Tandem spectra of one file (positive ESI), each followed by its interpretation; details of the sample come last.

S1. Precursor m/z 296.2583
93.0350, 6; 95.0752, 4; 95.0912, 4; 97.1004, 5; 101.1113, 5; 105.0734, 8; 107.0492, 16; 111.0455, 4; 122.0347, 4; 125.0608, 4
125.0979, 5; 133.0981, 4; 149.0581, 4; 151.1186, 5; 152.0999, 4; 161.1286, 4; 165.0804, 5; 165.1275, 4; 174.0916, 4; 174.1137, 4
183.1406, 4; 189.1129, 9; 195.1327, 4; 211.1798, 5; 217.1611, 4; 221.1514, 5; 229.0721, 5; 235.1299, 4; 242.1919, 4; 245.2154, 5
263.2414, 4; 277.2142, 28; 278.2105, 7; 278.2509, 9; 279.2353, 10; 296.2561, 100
Tentative composition C18H34NO2+. RT = 264 s

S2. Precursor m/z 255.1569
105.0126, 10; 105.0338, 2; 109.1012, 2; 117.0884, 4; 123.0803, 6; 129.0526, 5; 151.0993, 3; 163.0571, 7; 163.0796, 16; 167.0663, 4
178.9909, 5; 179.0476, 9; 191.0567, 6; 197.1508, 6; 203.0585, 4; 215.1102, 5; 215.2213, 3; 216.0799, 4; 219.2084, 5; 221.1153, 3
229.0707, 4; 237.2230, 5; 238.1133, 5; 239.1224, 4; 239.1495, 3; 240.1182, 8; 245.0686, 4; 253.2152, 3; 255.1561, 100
Tentative composition C14H23O4+. The call may need more than this one scan. RT = 260 s

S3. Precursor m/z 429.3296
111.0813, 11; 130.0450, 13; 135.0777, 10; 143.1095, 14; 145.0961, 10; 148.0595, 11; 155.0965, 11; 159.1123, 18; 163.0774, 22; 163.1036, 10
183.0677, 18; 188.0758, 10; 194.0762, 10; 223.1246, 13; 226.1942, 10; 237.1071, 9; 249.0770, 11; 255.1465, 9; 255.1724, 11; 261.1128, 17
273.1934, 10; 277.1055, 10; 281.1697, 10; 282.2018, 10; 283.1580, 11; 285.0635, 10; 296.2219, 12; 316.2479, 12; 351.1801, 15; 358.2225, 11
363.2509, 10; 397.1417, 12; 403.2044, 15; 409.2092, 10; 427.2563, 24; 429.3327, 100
Tentative composition C23H45N2O5+. A better scan would help confirm this. RT = 262 s

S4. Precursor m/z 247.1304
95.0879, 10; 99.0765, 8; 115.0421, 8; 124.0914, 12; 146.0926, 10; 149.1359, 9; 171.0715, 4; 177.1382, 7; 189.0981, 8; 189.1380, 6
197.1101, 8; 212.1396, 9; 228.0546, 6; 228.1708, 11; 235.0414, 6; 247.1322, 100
Tentative composition C13H20NaO3+. Another ion of the same compound would help confirm this. RT = 259 s

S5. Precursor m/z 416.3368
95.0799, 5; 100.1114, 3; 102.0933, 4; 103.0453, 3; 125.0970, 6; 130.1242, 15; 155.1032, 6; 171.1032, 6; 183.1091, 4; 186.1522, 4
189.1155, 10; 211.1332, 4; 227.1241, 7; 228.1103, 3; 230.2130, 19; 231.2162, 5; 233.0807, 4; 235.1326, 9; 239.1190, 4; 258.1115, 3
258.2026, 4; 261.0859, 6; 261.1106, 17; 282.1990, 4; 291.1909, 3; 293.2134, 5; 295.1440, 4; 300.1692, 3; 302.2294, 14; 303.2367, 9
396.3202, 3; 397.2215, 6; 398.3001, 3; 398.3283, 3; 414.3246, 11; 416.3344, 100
Tentative composition C23H46NO5+. A better scan would help confirm this. RT = 260 s

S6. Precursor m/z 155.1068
81.0684, 4; 91.0406, 3; 93.0750, 5; 95.0467, 2; 95.0745, 4; 95.0877, 5; 97.0623, 2; 99.0406, 2; 107.0873, 2; 109.0648, 8 (C7H9O+ loss of C2H6O)
109.1019, 100 (C8H13+ loss of CH2O2); 110.1059, 8; 131.9758, 1; 137.0697, 5; 137.0976, 18 (C9H13O+ loss of H2O); 137.1311, 2; 138.0979, 4; 152.0638, 2; 155.1064, 44 (C9H15O2+ (precursor))
Ion C9H15O2+, likely [M+H]+ of C9H14O2; structure open. A better scan would help confirm this. Estimated probability 0.85. RT = 258 s

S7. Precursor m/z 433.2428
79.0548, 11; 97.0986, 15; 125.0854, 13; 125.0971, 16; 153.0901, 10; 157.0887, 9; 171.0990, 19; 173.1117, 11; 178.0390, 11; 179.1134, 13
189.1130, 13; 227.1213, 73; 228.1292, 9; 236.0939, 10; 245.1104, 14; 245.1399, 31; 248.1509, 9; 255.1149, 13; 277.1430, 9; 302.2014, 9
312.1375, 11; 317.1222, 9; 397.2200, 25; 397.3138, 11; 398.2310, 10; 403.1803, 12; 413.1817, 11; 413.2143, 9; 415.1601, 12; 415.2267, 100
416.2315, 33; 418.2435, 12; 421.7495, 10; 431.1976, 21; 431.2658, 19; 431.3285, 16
Tentative composition C21H37O9+. A better scan would help confirm this. Much of the strong signal is not assigned to this ion. RT = 262 s

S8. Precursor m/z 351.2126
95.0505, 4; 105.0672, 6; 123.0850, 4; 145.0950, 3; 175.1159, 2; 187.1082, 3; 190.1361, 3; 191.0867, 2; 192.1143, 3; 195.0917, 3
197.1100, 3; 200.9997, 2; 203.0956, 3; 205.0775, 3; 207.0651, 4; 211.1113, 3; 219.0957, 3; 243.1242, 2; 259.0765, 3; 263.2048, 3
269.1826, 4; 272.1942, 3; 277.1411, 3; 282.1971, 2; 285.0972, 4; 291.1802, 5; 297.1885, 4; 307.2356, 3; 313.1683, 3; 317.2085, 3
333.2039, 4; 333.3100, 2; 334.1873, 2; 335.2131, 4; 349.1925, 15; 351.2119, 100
Neutral losses: NH3 to 334.1873, H2O to 333.2039. No confident formula. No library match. RT = 266 s

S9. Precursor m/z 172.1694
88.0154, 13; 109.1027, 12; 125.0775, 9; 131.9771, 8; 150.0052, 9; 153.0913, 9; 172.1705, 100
Tentative composition C10H22NO+. A better scan would help confirm this. RT = 259 s

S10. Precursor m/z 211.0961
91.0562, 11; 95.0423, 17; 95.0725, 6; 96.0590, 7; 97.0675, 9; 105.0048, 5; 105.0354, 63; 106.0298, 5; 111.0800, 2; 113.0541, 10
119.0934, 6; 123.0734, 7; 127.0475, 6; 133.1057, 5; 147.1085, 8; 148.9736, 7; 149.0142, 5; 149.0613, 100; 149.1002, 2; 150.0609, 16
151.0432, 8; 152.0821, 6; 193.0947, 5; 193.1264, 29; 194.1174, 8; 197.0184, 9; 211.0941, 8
Tentative composition C11H15O4+. RT = 263 s

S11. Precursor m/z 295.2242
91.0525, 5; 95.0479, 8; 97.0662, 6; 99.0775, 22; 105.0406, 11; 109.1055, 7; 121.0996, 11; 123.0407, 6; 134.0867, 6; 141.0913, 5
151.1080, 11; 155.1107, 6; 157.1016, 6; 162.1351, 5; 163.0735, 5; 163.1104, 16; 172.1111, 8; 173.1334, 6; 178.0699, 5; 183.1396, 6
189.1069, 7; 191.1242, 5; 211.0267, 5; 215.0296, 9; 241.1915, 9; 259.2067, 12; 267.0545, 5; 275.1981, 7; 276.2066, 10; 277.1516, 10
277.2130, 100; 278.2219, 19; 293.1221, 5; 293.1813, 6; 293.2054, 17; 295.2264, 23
Tentative composition C18H31O3+. RT = 260 s

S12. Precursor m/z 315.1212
98.1029, 2; 105.0344, 9 (C7H5O+ benzoyl); 106.0385, 2; 111.1036, 2; 125.0963, 2; 125.1326, 1; 142.1537, 4; 148.0519, 1; 149.0600, 100 (C9H9O2+ (piece *CCOC(=O)c1ccccc1)); 150.0327, 3
150.0611, 8; 151.0479, 2; 151.1468, 1; 154.0796, 2; 156.1796, 2; 163.1076, 2; 165.1335, 2; 168.1353, 2; 179.1556, 1; 186.1552, 2
203.1309, 1; 209.0551, 8; 211.0985, 2; 221.1585, 2; 253.0843, 14 (C16H13O3+ loss of C2H6O2); 254.0863, 3; 259.1685, 2; 265.2231, 1; 277.1903, 2; 277.2192, 3
278.2335, 2; 296.1989, 2; 296.2118, 2; 297.2253, 2; 298.2701, 6; 299.2577, 1
[M+H]+ of C18H18O5, probably Diethylene glycol dibenzoate, O=C(OCCOCCOC(=O)c1ccccc1)c1ccccc1. A better scan would help confirm this. Estimated probability 0.87. RT = 261 s.
Ranked candidates for C18H18O5 [M+H]+: Diethylene glycol dibenzoate, O=C(OCCOCCOC(=O)c1ccccc1)c1ccccc1 0.87; other 0.13

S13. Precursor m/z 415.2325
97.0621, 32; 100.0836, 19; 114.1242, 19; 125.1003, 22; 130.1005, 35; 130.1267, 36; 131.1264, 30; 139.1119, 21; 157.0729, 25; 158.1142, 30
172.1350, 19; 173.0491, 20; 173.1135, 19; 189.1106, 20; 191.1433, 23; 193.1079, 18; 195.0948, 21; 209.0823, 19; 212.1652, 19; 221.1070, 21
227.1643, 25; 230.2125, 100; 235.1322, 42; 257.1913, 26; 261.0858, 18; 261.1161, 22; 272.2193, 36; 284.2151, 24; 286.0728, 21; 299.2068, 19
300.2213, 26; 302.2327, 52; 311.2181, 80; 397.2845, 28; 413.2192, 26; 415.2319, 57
Tentative composition C21H35O8+. Another ion of the same compound would help confirm this. Much of the strong signal is not assigned to this ion. RT = 262 s

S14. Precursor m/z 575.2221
233.0784, 3; 259.0925, 33 (C13H16NaO4+); 260.0966, 5; 261.0169, 1; 261.1088, 32 (C13H18NaO4+); 262.1147, 6; 263.0984, 1; 272.2559, 1; 329.1833, 1; 335.1407, 1
337.1032, 100 (C18H18NaO5+); 338.1023, 14; 339.1078, 5; 339.2194, 1; 345.1500, 1; 364.9221, 1; 365.0724, 1; 365.1336, 27 (C20H22NaO5+); 366.0770, 1; 366.1342, 6
444.2748, 1; 458.2078, 1
Tentative composition C31H36NaO9+. Estimated probability 0.60. RT = 256 s

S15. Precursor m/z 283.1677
95.0843, 3; 102.0647, 3; 105.0680, 6; 107.0489, 100 (C7H7O+); 108.0523, 10; 109.0560, 4; 112.0880, 3; 121.0638, 5 (C8H9O+); 127.0728, 5; 133.0473, 4
133.0752, 4; 139.0670, 4; 139.1166, 3; 147.0835, 3; 155.1637, 3; 170.1918, 4; 177.1596, 4; 179.1179, 4; 183.2016, 4; 187.1510, 5
188.9597, 5; 189.1274, 19 (C13H17O+ loss of C6H6O); 190.1307, 4; 195.1814, 3; 224.1752, 3; 229.1976, 3; 246.1215, 5; 247.2334, 6; 253.2516, 4; 259.0801, 4
265.1539, 3; 265.1870, 4; 265.2351, 3; 266.1519, 3; 267.0803, 4; 283.1660, 51 (C19H23O2+ (precursor))
Tentative composition C19H23O2+. Estimated probability 0.64. RT = 261 s

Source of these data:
Sample origin: Homo sapiens
Instrument: maXis
Run details: material: skin swab; extract: 80% methanol; clinical group: deceased; treatment: decomposition of donor body outdoors; method: reverse phase C18, positive ESI, maXis II
Data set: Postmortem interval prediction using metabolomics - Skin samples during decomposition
